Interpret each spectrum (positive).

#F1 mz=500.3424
[101.0607,3] [133.0859,4](C6H13O3+) [145.0831,5] [151.1023,4] [171.1383,100](C10H19O2+) [172.1440,13] [173.1450,3] [215.1300,3] [261.1323,4] [316.0891,4] [340.0371,3] [378.1613,3] [429.0303,3] [483.3193,29](C23H47O10+) [484.3208,9] [487.5781,3] [500.3376,6](C23H50NO10+ precursor)
ID: Best ion formula, uncertain: C23H50NO10+. Confidence 0.57. Eluted at 4.7 min.

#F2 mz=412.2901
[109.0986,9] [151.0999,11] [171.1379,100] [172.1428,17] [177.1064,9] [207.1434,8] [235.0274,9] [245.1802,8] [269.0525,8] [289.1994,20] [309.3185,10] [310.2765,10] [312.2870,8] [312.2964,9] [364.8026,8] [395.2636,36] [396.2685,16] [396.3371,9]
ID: Neutral losses: NH3 to 395.2636. No formula scored well. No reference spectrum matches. Eluted at 4.7 min.

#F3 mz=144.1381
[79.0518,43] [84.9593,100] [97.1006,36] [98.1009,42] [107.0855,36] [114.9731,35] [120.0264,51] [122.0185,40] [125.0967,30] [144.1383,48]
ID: Best ion formula, uncertain: C8H18NO+. Much of the strong signal is not assigned to this ion. Eluted at 4.0 min.

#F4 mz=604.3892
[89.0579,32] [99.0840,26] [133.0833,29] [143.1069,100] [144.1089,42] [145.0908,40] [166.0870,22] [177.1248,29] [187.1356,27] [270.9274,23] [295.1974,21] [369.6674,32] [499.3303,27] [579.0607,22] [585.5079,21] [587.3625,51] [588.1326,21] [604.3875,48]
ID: Best ion formula, uncertain: C40H50N3O2+. Another ion of the same compound would help confirm this. Much of the strong signal is not assigned to this ion. Eluted at 4.3 min.

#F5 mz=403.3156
[95.0882,9] [151.9907,8] [225.1253,7] [239.2274,7] [240.2338,100](C15H30NO+) [240.2688,12](C16H34N+) [241.2344,13] [242.2368,13] [259.1764,10] [266.9728,8] [275.1551,7] [282.9424,8] [297.1989,8] [298.2404,16] [343.1087,7] [343.9046,8] [364.2219,8] [403.3184,28](C21H43N2O5+ precursor)
ID: Best ion formula, uncertain: C21H43N2O5+. Confidence 0.53. Eluted at 4.7 min.

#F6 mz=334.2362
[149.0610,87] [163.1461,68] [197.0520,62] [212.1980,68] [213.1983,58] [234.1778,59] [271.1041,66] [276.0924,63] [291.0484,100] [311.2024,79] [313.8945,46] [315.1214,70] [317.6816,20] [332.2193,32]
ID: Best ion formula, uncertain: C20H32NO3+. This scan alone may not settle the call. Much of the strong signal is not assigned to this ion. Eluted at 4.2 min.

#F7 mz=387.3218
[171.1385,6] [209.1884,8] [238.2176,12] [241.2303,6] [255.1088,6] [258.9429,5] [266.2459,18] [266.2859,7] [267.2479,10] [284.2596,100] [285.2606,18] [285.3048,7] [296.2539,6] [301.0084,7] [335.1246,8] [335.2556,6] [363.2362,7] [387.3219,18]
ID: Tentative formulas, best first: C21H43N2O4+ (56% of fragment height). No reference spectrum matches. Eluted at 4.9 min.

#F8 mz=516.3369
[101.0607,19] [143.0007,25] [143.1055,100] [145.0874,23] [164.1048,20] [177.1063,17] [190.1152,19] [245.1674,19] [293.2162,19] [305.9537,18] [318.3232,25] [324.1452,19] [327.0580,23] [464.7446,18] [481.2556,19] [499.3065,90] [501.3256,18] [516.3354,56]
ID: Neutral losses: NH3 to 499.3065. By mass alone: 101.0607 C5H9O2+. No formula scored well. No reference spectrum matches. Eluted at 4.2 min.

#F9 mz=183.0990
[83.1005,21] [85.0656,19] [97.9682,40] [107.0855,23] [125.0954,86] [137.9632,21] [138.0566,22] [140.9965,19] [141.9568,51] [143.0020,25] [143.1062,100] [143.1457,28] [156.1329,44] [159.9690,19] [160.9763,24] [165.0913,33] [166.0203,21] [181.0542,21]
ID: By mass alone: 85.0656 C5H9O+. No formula scored well. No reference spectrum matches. Eluted at 4.0 min.

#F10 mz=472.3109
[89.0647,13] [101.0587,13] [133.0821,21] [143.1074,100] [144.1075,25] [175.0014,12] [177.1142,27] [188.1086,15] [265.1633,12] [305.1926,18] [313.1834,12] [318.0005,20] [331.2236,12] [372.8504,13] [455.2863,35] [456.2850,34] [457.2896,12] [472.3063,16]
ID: Neutral losses: NH3 to 455.2863. By mass alone: 143.1074 C8H15O2+. No formula scored well. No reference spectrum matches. Eluted at 4.1 min.

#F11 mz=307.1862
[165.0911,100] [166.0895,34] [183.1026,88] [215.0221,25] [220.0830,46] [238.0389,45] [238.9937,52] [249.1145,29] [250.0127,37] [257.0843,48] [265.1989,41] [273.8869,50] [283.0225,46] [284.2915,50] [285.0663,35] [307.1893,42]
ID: Best ion formula, uncertain: C16H28NaO4+. Another ion of the same compound would help confirm this. Much of the strong signal is not assigned to this ion. Eluted at 4.1 min.

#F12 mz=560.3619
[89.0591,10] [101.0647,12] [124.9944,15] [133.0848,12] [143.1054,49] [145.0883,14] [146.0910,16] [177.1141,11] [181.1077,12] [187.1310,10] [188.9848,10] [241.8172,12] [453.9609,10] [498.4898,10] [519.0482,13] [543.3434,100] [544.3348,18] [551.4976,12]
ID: Best ion formula, uncertain: C25H54NO12+. The call may need more than this one scan. Eluted at 4.2 min.

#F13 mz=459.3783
[79.0553,6](C6H7+) [87.0630,6] [202.7775,5] [212.1720,6] [223.0808,5] [320.2961,8] [338.3087,14] [339.3121,6] [341.2369,6] [346.3938,5] [355.3007,5] [356.2231,5] [356.3166,99](C21H42NO3+) [357.3179,25] [358.3340,15] [392.9959,5] [454.3507,8] [459.3772,100](C25H51N2O5+ precursor)
ID: Best ion formula, uncertain: C25H51N2O5+. This scan alone may not settle the call. Confidence 0.79. Eluted at 4.6 min.

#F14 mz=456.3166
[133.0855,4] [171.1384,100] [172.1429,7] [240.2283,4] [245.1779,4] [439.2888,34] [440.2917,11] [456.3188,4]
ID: Neutral losses: NH3 to 439.2888. Tentative formulas, best first: C25H43N3NaO3+ (73% of fragment height). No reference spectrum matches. Eluted at 4.7 min.

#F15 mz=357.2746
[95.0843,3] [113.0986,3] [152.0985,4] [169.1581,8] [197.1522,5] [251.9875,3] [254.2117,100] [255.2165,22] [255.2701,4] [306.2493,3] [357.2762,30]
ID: Tentative formulas, best first: C19H37N2O4+ (51% of fragment height). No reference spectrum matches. Eluted at 4.0 min.

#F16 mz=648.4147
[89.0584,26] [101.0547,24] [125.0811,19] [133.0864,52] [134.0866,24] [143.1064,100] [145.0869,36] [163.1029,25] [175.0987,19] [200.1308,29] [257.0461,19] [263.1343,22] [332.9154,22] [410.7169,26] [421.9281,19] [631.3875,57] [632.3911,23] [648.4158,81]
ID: Neutral losses: NH3 to 631.3875. By mass alone: 89.0584 C4H9O2+. Commonly read as 89.0584 (polyethylene glycol unit), though other structures fit. No formula scored well. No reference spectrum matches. Eluted at 4.3 min.

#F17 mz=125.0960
[79.0553,7](C6H7+) [81.0689,5](C6H9+) [83.0855,13](C6H11+) [84.0912,7] [90.0166,8] [91.0540,7](C7H7+) [97.1018,25](C7H13+) [98.1009,5] [99.0246,8] [105.0687,6] [105.9345,5] [107.0847,23](C8H11+) [108.0877,6] [108.9554,3] [113.0035,6] [125.0965,100](C8H13O+ precursor)
ID: C8H13O+; most likely C8H12O as [M+H]+. No structure assigned. This scan alone may not settle the call. Confidence 0.89. Eluted at 4.0 min.
Possible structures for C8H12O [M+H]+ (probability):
1,5-Octadien-3-one, C=CC(=O)CC=CCC 0.30
2,3-Dimethyl-2-cyclohexen-1-one, CC1=C(C)C(=O)CCC1 0.07
2E,7-Octadienal, C=CCCCC=CC=O 0.06
other 0.57

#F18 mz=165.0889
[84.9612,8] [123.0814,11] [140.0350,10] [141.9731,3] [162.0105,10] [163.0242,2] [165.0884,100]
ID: Ion formula C8H14NaO2+; adduct and structure open. Another ion of the same compound would help confirm this. Eluted at 4.0 min.

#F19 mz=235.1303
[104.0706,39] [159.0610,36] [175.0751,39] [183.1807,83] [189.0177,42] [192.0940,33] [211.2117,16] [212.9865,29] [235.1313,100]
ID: Ion formula C12H20NaO3+; adduct and structure open. Another ion of the same compound would help confirm this. Much of the strong signal is not assigned to this ion. Eluted at 4.4 min.

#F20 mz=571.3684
[87.0467,3] [89.0583,6](C4H9O2+) [101.0578,5] [109.1007,4](C8H13+) [133.0861,15](C6H13O3+) [134.0892,7] [145.0865,12](C7H13O3+) [171.1383,100](C10H19O2+) [172.1409,13] [177.1123,3] [189.1115,5](C9H17O4+) [190.1134,5] [251.1442,4](C18H19O+) [315.2156,8] [333.2224,3] [571.3690,31](C27H55O12+ precursor)
ID: Tentatively CCCCCCCC(=O)OCCOCCOCCOCCOCC(O)COCCOCCOCCOCCO or a related isomer (C27H54O12, [M+H]+). Confidence 0.52. Eluted at 4.9 min.
Possible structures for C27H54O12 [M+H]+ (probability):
CCCCCCCC(=O)OCCOCCOCCOCCOCC(O)COCCOCCOCCOCCO 0.41
CCCCCCCC(=O)OCCOCCOCCOCCOCCOCCOCCOCCOCC(O)CO 0.05
other 0.54

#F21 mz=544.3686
[101.0578,3] [133.0857,5](C6H13O3+) [145.0866,8](C7H13O3+) [171.1376,100](C10H19O2+) [172.1395,9] [177.1113,5](C8H17O4+) [527.3430,42](C25H51O11+) [528.3458,16] [544.3671,20](C25H54NO11+ precursor)
ID: Best ion formula, uncertain: C25H54NO11+. The call may need more than this one scan. Confidence 0.70. Eluted at 4.8 min.

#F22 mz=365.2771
[108.0443,3](C6H6NO+) [126.0518,15](C4H9NNaO2+) [127.0563,4] [150.0924,3](C9H12NO+) [178.1397,3] [183.1737,3](C12H23O+) [240.2323,17](C15H30NO+) [241.2325,3] [242.2411,3] [262.2144,18] [263.2209,6] [286.3064,4] [307.2730,20] [308.2751,5] [321.2897,5](C18H38N2NaO+) [337.2424,3] [363.2780,3] [365.2778,100](C19H38N2NaO3+ precursor)
ID: Likely Lauramidopropyl betaine, CCCCCCCCCCCC(=O)NCCC[N+](C)(C)CC(=O)[O-] or a close isomer (C19H38N2O3, [M+Na]+). Likely class: Carboxylic acids and derivatives. Confidence 0.89. Eluted at 4.8 min.
Possible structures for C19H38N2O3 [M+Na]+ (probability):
Lauramidopropyl betaine, CCCCCCCCCCCC(=O)NCCC[N+](C)(C)CC(=O)[O-] 0.89
other 0.11

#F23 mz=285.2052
[84.9593,10] [90.0354,10] [107.0855,10](C8H11+) [117.9919,12] [125.0966,59](C8H13O+) [126.1059,11] [130.0883,12] [143.1073,100](C8H15O2+) [144.1069,11] [153.0907,13](C9H13O2+) [184.1724,17] [190.1865,16] [217.0676,9] [222.1138,28] [225.2267,13] [243.0320,9] [247.0667,10] [252.1327,11]
ID: Best ion formula, uncertain: C16H29O4+. Confidence 0.57. Eluted at 4.0 min.

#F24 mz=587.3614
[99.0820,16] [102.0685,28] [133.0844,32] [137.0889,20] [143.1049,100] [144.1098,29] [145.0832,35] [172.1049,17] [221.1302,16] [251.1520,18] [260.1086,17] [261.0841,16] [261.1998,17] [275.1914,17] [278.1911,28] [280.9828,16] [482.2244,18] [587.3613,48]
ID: No formula scored well. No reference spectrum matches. Eluted at 4.3 min.

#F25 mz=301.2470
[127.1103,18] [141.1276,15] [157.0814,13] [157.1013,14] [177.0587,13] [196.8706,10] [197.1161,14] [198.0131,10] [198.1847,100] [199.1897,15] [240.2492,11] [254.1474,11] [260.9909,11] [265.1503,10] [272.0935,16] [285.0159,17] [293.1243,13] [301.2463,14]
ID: Tentative formulas, best first: C16H33N2O3+ (28% of fragment height). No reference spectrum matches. Eluted at 3.8 min.

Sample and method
Source given for the study: Homo sapiens
MS platform: maXis
Sample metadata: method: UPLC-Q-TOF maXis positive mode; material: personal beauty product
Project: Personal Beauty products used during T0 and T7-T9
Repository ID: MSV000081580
